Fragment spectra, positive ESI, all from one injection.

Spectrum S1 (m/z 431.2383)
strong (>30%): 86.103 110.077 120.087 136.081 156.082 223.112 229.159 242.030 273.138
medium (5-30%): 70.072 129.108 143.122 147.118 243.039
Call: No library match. Formula: undetermined. Small ions: 156.082 C11H10N+, 147.118 C11H15+. tR 173 s.

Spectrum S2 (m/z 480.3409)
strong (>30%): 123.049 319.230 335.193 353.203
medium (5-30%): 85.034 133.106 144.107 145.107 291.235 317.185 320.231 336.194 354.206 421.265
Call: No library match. Formula: undetermined. Losses from the precursor: C3H9N to 421.265. tR 330 s.

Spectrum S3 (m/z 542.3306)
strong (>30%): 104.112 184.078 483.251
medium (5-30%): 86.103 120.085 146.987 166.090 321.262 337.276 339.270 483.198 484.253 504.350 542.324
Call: Ion C26H50NNaO7P+, likely [M+Na]+ of C26H50NO7P; structure open. Class: Glycerophospholipids. Estimated probability 0.95. tR 389 s.
Fragment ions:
542.324 = precursor
483.251 = C23H41NaO7P+ (C3H9N lost)
321.262 = C24H33+
184.078 = C12H10NO+

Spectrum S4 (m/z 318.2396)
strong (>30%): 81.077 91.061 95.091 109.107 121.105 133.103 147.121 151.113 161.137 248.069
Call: Best ion formula, uncertain: C18H33NNaO2+. Another ion of the same compound would help confirm this. tR 410 s.

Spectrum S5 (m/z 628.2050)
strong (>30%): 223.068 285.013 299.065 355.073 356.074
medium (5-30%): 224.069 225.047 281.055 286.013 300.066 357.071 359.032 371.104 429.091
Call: Reads as siloxane background ion. This scan alone may not settle the call. Estimated probability 0.89. tR 539 s.

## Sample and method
Source: Mus musculus
Mass spectrometer: impact
Study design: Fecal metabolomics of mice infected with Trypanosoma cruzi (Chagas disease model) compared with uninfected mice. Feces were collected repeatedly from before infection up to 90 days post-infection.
Material: feces
Time: day 28 post-infection
Latitude and longitude as deposited: 32.84 N, 117.26 W
Treatment: uninfected control
Extract: 50% methanol
Method: LC-MS C18 positive ESI, maXis Impact
Infection phase: post
Health: healthy
Accession: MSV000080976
